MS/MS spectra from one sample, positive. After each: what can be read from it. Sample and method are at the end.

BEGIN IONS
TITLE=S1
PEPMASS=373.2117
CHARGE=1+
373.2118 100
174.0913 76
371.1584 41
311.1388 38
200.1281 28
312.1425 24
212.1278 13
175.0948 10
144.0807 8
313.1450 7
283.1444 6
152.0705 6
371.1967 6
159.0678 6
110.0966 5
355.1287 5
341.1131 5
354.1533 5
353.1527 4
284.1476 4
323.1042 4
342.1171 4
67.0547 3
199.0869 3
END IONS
Best ion formula, uncertain: C21H29N2O4+. RT = 12.2 min.
Peaks: 67.0547 C5H7+ | 110.0966 C7H12N+ | 144.0807 C10H10N+ | 152.0705 C8H10NO2+ | 174.0913 C11H12NO+ | 199.0869 C12H11N2O+ | 200.1281 C10H18NO3+ | 212.1278 C11H18NO3+ | 283.1444 C17H19N2O2+ (C4H10O2 lost) | 311.1388 C18H19N2O3+ (C3H10O lost) | 373.2118 C21H29N2O4+ (precursor)

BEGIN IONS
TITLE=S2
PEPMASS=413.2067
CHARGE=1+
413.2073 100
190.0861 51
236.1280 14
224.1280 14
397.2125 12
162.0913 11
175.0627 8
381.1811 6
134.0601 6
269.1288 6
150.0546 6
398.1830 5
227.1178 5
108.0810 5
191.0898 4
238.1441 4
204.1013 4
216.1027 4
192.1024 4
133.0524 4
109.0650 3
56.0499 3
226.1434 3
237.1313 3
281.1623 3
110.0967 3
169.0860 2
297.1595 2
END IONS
[M+H]+ of C23H28N2O5; a weak lead is C=CC1CN2CCC3(O)C(=Nc4cccc(OC)c43)C2CC1C(=COC)C(=O)OC or something close to it. Likely class: Corynanthean-type alkaloids. RT = 12.2 min.
Peaks: 56.0499 C3H6N+ | 108.0810 C7H10N+ | 109.0650 C7H9O+ | 110.0967 C7H12N+ | 134.0601 C8H8NO+ | 150.0546 C8H8NO2+ | 162.0913 C10H12NO+ | 169.0860 C9H13O3+ | 175.0627 C10H9NO2+• | 190.0861 C11H12NO2+ | 192.1024 C11H14NO2+ | 204.1013 C12H14NO2+ | 216.1027 C13H14NO2+ | 224.1280 C12H18NO3+ | 226.1434 C12H20NO3+ | 227.1178 C14H15N2O+ | 236.1280 C13H18NO3+ | 238.1441 C13H20NO3+ | 269.1288 C16H17N2O2+ | 297.1595 C18H21N2O2+ | 381.1811 C22H25N2O4+ (CH4O lost) | 413.2073 C23H29N2O5+ (precursor)

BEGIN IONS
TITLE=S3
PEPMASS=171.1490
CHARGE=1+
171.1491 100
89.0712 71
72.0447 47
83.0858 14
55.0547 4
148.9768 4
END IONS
Ion C9H19N2O+, likely [M+H]+ of C9H18N2O; structure open. RT = 12.2 min.
Peaks: 55.0547 C4H7+ | 72.0447 C3H6NO+ (C6H13N lost) | 83.0858 C6H11+ (C3H8N2O lost) | 89.0712 C3H9N2O+ (C6H10 lost) | 171.1491 C9H19N2O+ (precursor)
Candidates for C9H18N2O [M+H]+, with the chance of each: 0.14 3-Cyclohexyl-1,1-dimethylurea, CN(C)C(=O)NC1CCCCC1 | 0.86 none of these

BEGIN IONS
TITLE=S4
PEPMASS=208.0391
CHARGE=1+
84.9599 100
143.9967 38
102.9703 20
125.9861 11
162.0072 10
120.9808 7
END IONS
Reads as calcium adduct ion (CaC7H10N3O2+). RT = 12.2 min

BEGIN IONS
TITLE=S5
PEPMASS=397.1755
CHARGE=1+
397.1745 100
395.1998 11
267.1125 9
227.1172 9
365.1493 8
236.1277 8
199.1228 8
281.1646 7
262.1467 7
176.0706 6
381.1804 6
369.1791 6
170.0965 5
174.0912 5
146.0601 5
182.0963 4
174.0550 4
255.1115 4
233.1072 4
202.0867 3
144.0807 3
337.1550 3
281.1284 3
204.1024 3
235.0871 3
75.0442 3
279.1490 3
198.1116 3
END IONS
Ion C22H25N2O5+, likely [M+H]+ of C22H24N2O5; structure open. This scan alone may not settle the call. RT = 12.2 min.
Peaks: 75.0442 C3H7O2+ | 144.0807 C10H10N+ | 146.0601 C9H8NO+ | 170.0965 C12H12N+ | 174.0550 C10H8NO2+ | 174.0912 C11H12NO+ | 176.0706 C10H10NO2+ | 182.0963 C13H12N+ | 198.1116 C10H16NO3+ | 199.1228 C13H15N2+ | 202.0867 C12H12NO2+ | 204.1024 C12H14NO2+ | 227.1172 C14H15N2O+ | 233.1072 C16H13N2+ | 235.0871 C15H11N2O+ | 236.1277 C13H18NO3+ | 255.1115 C15H15N2O2+ | 262.1467 C18H18N2+• | 267.1125 C16H15N2O2+ | 279.1490 C18H19N2O+ | 281.1284 C17H17N2O2+ | 281.1646 C18H21N2O+ | 337.1550 C20H21N2O3+ (C2H4O2 lost) | 365.1493 C21H21N2O4+ (CH4O lost) | 369.1791 C21H25N2O4+ (CO lost) | 397.1745 C22H25N2O5+ (precursor)

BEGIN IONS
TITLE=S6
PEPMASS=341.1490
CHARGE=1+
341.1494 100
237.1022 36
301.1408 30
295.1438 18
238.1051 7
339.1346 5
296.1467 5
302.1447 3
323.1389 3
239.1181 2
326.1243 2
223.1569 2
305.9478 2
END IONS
Best ion formula, uncertain: C19H21N2O4+. RT = 12.2 min.
Peaks: 237.1022 C15H13N2O+ | 239.1181 C15H15N2O+ | 295.1438 C18H19N2O2+ (CH2O2 lost) | 323.1389 C19H19N2O3+ (H2O lost) | 341.1494 C19H21N2O4+ (precursor)
Candidates for C19H20N2O4 [M+H]+, with the chance of each: 0.14 CC1(C)C(=O)N(CC(=O)O)c2cc3c4c([nH]c3cc21)C(=O)CCCC4 | 0.07 CCn1c2c(cc(C)c1=O)N(CC(=O)O)C(=O)C(C)c1ccccc1-2 | 0.79 none of these

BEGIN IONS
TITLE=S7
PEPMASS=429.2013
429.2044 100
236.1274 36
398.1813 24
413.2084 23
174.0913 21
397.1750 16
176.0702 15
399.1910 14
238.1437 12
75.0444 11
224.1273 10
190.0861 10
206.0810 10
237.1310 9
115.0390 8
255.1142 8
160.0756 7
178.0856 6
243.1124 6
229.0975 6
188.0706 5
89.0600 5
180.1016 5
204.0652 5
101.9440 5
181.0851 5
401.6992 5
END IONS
Best ion formula, uncertain: C23H29N2O6+. RT = 12.2 min.
Peaks: 75.0444 C3H7O2+ | 115.0390 C5H7O3+ | 160.0756 C10H10NO+ | 174.0913 C11H12NO+ | 176.0702 C10H10NO2+ | 178.0856 C10H12NO2+ | 180.1016 C10H14NO2+ | 181.0851 C10H13O3+ | 188.0706 C11H10NO2+ | 190.0861 C11H12NO2+ | 204.0652 C11H10NO3+ | 206.0810 C11H12NO3+ | 224.1273 C12H18NO3+ | 229.0975 C13H13N2O2+ | 236.1274 C13H18NO3+ | 238.1437 C13H20NO3+ | 243.1124 C14H15N2O2+ | 255.1142 C15H15N2O2+ | 397.1750 C22H25N2O5+ (CH4O lost) | 399.1910 C22H27N2O5+ (CH2O lost) | 429.2044 C23H29N2O6+ (precursor)

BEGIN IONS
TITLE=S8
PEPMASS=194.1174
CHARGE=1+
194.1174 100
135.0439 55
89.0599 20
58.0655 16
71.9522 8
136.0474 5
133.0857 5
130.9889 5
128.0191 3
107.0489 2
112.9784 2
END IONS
Best ion formula, uncertain: C11H16NO2+. This spectrum alone may not be enough to confirm it. RT = 12.2 min.
Peaks: 58.0655 C3H8N+ | 107.0489 C7H7O+ (C4H9NO lost) | 135.0439 C8H7O2+ (C3H9N lost) | 194.1174 C11H16NO2+ (precursor)
Candidates, with the chance of each: 0.18 (4-carboxyphenyl)methyl-trimethylazanium, C[N+](C)(C)Cc1ccc(C(=O)O)cc1 as [M]+ | 0.13 (3-carboxyphenyl)methyl-trimethylazanium, C[N+](C)(C)Cc1cccc(C(=O)O)c1 as [M]+ | 0.04 1,3-Benzodioxolylbutanamine, CCC(N)Cc1ccc2c(c1)OCO2 as [M+H]+ | 0.65 none of these

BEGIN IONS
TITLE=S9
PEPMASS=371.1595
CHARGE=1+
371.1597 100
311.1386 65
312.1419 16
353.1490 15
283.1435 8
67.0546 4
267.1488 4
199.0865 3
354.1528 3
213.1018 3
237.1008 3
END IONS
Best ion formula, uncertain: C20H23N2O5+. RT = 12.2 min.
Peaks: 67.0546 C5H7+ | 199.0865 C12H11N2O+ | 213.1018 C13H13N2O+ | 267.1488 C17H19N2O+ | 283.1435 C17H19N2O2+ (C3H4O3 lost) | 311.1386 C18H19N2O3+ (C2H4O2 lost) | 353.1490 C20H21N2O4+ (H2O lost) | 371.1597 C20H23N2O5+ (precursor)

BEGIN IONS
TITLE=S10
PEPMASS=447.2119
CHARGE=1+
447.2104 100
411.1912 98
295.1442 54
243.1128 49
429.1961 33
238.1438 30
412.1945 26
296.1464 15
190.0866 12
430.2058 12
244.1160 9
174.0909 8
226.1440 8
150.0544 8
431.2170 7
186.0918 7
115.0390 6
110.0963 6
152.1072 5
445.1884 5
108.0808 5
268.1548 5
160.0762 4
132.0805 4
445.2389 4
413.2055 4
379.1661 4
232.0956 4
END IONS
Best ion formula, uncertain: C23H31N2O7+. RT = 12.2 min.
Peaks: 108.0808 C7H10N+ | 110.0963 C7H12N+ | 115.0390 C5H7O3+ | 132.0805 C9H10N+ | 150.0544 C8H8NO2+ | 152.1072 C9H14NO+ | 160.0762 C10H10NO+ | 174.0909 C11H12NO+ | 186.0918 C12H12NO+ | 190.0866 C11H12NO2+ | 226.1440 C12H20NO3+ | 232.0956 C13H14NO3+ | 238.1438 C13H20NO3+ | 243.1128 C14H15N2O2+ | 268.1548 C14H22NO4+ | 295.1442 C18H19N2O2+ | 379.1661 C22H23N2O4+ (CH8O3 lost) | 411.1912 C23H27N2O5+ (2 H2O lost) | 447.2104 C23H31N2O7+ (precursor)

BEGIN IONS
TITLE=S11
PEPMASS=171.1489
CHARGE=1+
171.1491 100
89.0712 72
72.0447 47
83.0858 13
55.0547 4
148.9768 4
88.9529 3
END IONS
Ion C9H19N2O+, likely [M+H]+ of C9H18N2O; structure open. RT = 12.3 min.
Peaks: 55.0547 C4H7+ | 72.0447 C3H6NO+ (C6H13N lost) | 83.0858 C6H11+ (C3H8N2O lost) | 89.0712 C3H9N2O+ (C6H10 lost) | 171.1491 C9H19N2O+ (precursor)
Candidates for C9H18N2O [M+H]+, with the chance of each: 0.14 3-Cyclohexyl-1,1-dimethylurea, CN(C)C(=O)NC1CCCCC1 | 0.86 none of these

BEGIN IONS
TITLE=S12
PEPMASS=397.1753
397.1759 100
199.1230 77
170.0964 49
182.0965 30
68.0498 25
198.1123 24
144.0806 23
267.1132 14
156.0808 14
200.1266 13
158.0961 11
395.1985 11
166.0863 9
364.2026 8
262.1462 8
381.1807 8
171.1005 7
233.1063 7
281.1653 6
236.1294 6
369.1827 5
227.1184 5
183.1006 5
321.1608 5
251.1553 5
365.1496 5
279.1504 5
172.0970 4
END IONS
Ion C22H25N2O5+, likely [M+H]+ of C22H24N2O5; structure open. RT = 12.3 min.
Peaks: 68.0498 C4H6N+ | 144.0806 C10H10N+ | 156.0808 C11H10N+ | 158.0961 C11H12N+ | 166.0863 C9H12NO2+ | 170.0964 C12H12N+ | 172.0970 C8H14NO3+ | 182.0965 C13H12N+ | 198.1123 C10H16NO3+ | 199.1230 C13H15N2+ | 227.1184 C14H15N2O+ | 233.1063 C16H13N2+ | 236.1294 C13H18NO3+ | 251.1553 C17H19N2+ | 262.1462 C18H18N2+• | 267.1132 C16H15N2O2+ | 279.1504 C18H19N2O+ | 281.1653 C18H21N2O+ | 321.1608 C20H21N2O2+ (C2H4O3 lost) | 365.1496 C21H21N2O4+ (CH4O lost) | 369.1827 C21H25N2O4+ (CO lost) | 397.1759 C22H25N2O5+ (precursor)

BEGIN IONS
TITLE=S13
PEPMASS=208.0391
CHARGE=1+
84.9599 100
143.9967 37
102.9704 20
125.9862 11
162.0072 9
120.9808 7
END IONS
Reads as calcium adduct ion (CaC7H10N3O2+). RT = 12.3 min

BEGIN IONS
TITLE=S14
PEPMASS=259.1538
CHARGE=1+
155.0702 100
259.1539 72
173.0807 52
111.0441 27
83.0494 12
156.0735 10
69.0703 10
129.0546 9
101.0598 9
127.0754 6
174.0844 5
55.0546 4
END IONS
Best ion formula, uncertain: C13H23O5+. This spectrum alone may not be enough to confirm it. RT = 12.3 min.
Peaks: 55.0546 C4H7+ | 69.0703 C5H9+ | 83.0494 C5H7O+ | 101.0598 C5H9O2+ | 111.0441 C6H7O2+ | 127.0754 C7H11O2+ | 129.0546 C6H9O3+ | 155.0702 C8H11O3+ | 173.0807 C8H13O4+ (C5H10O lost) | 259.1539 C13H23O5+ (precursor)

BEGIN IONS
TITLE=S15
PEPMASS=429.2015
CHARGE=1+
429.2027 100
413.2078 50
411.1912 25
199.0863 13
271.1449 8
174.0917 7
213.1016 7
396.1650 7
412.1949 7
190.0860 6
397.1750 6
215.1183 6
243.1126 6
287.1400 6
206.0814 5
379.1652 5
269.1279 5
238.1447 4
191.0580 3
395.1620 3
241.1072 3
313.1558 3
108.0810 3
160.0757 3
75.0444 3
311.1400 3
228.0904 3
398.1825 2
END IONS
Ion C23H29N2O6+, likely [M+H]+ of C23H28N2O6; structure open. RT = 12.3 min.
Peaks: 75.0444 C3H7O2+ | 108.0810 C7H10N+ | 160.0757 C10H10NO+ | 174.0917 C11H12NO+ | 190.0860 C11H12NO2+ | 199.0863 C12H11N2O+ | 206.0814 C11H12NO3+ | 213.1016 C13H13N2O+ | 215.1183 C13H15N2O+ | 238.1447 C13H20NO3+ | 241.1072 C12H17O5+ | 243.1126 C14H15N2O2+ | 269.1279 C16H17N2O2+ | 271.1449 C16H19N2O2+ | 287.1400 C16H19N2O3+ | 311.1400 C18H19N2O3+ | 313.1558 C18H21N2O3+ | 379.1652 C22H23N2O4+ (CH6O2 lost) | 395.1620 C22H23N2O5+ (CH6O lost) | 397.1750 C22H25N2O5+ (CH4O lost) | 411.1912 C23H27N2O5+ (H2O lost) | 429.2027 C23H29N2O6+ (precursor)

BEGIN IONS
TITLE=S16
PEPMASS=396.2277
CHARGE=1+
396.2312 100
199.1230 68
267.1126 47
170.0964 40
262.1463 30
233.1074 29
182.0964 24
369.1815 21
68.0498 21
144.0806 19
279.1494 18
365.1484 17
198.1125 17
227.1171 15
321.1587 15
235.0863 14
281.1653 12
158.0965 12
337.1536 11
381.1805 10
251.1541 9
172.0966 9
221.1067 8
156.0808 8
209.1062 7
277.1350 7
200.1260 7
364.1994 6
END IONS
Ion C23H30N3O3+, likely [M+H]+ of C23H29N3O3; structure open. RT = 12.3 min.
Peaks: 68.0498 C4H6N+ | 144.0806 C10H10N+ | 156.0808 C11H10N+ | 158.0965 C11H12N+ | 170.0964 C12H12N+ | 172.0966 C8H14NO3+ | 182.0964 C13H12N+ | 198.1125 C10H16NO3+ | 199.1230 C13H15N2+ | 209.1062 C14H13N2+ | 221.1067 C15H13N2+ | 227.1171 C14H15N2O+ | 233.1074 C16H13N2+ | 235.0863 C15H11N2O+ | 251.1541 C17H19N2+ | 262.1463 C18H18N2+• | 267.1126 C16H15N2O2+ | 277.1350 C18H17N2O+ | 279.1494 C18H19N2O+ | 281.1653 C18H21N2O+ | 321.1587 C20H21N2O2+ (C3H9NO lost) | 337.1536 C20H21N2O3+ (C3H9N lost) | 396.2312 C23H30N3O3+ (precursor)

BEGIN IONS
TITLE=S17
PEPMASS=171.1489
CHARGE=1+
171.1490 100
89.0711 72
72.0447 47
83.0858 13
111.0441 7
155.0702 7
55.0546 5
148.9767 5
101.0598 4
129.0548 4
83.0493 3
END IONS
[M+H]+ of C9H18N2O; a weak lead is 3-Cyclohexyl-1,1-dimethylurea, CN(C)C(=O)NC1CCCCC1 or something close to it. RT = 12.3 min.
Peaks: 55.0546 C4H7+ | 72.0447 C3H6NO+ (C6H13N lost) | 83.0493 C5H7O+ (C4H12N2 lost) | 83.0858 C6H11+ (C3H8N2O lost) | 89.0711 C3H9N2O+ (C6H10 lost) | 171.1490 C9H19N2O+ (precursor)
Candidates for C9H18N2O [M+H]+, with the chance of each: 0.32 3-Cyclohexyl-1,1-dimethylurea, CN(C)C(=O)NC1CCCCC1 | 0.68 none of these

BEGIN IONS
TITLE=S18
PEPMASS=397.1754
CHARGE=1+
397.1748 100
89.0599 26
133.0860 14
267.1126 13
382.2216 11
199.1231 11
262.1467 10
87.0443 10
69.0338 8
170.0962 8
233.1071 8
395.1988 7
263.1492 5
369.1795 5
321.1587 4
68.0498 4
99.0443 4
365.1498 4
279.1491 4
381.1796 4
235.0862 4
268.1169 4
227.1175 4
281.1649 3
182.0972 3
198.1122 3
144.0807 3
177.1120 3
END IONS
Ion C22H25N2O5+, likely [M+H]+ of C22H24N2O5; structure open. This scan alone may not settle the call. RT = 12.3 min.
Peaks: 68.0498 C4H6N+ | 69.0338 C4H5O+ | 87.0443 C4H7O2+ | 99.0443 C5H7O2+ | 144.0807 C10H10N+ | 170.0962 C12H12N+ | 182.0972 C13H12N+ | 198.1122 C10H16NO3+ | 199.1231 C13H15N2+ | 227.1175 C14H15N2O+ | 233.1071 C16H13N2+ | 235.0862 C15H11N2O+ | 262.1467 C18H18N2+• | 267.1126 C16H15N2O2+ | 279.1491 C18H19N2O+ | 281.1649 C18H21N2O+ | 321.1587 C20H21N2O2+ (C2H4O3 lost) | 365.1498 C21H21N2O4+ (CH4O lost) | 369.1795 C21H25N2O4+ (CO lost) | 397.1748 C22H25N2O5+ (precursor)

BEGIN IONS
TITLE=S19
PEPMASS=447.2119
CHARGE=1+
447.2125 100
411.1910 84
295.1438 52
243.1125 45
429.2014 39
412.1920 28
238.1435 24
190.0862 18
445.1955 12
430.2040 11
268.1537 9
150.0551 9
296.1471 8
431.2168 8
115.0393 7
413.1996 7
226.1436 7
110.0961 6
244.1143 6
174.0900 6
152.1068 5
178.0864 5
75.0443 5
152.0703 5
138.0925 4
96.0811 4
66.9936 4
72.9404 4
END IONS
Best ion formula, uncertain: C23H31N2O7+. RT = 12.3 min.
Peaks: 75.0443 C3H7O2+ | 96.0811 C6H10N+ | 110.0961 C7H12N+ | 115.0393 C5H7O3+ | 150.0551 C8H8NO2+ | 152.0703 C8H10NO2+ | 152.1068 C9H14NO+ | 178.0864 C10H12NO2+ | 190.0862 C11H12NO2+ | 226.1436 C12H20NO3+ | 238.1435 C13H20NO3+ | 243.1125 C14H15N2O2+ | 268.1537 C14H22NO4+ | 295.1438 C18H19N2O2+ | 411.1910 C23H27N2O5+ (2 H2O lost) | 429.2014 C23H29N2O6+ (H2O lost) | 447.2125 C23H31N2O7+ (precursor)

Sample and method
Sample origin: Mitragyna speciosa
MS platform: Q Exactive Plus
Strain: red vein
Material: leaf
Method: positive mode, Q Exactive Plus
Project: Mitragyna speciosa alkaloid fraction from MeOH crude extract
